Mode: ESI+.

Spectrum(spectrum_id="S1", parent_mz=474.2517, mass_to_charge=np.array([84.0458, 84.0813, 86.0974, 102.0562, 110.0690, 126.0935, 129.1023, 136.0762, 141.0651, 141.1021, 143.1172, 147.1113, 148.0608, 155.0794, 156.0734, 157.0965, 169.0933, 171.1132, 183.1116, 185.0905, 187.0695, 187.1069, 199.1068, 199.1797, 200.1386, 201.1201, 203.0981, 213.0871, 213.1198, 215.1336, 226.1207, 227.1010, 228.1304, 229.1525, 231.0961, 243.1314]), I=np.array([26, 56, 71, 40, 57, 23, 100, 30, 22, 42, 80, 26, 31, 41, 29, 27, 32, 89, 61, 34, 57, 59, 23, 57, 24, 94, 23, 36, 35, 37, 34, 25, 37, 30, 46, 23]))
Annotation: Small ions: 171.1132 C8H15N2O2+, 136.0762 C8H10NO+, 129.1023 C6H13N2O+, 84.0813 C5H10N+. Eluted at 2.7 min.

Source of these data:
Source: Mus musculus
Mass spectrometer: maXis 4G
Preparation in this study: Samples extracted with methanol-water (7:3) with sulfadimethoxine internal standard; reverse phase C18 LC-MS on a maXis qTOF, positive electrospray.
Treatment: vehicle
Extract: methanol-water (7:3)
Material: duodenum
Dataset: Bile acids gavage experiment
MassIVE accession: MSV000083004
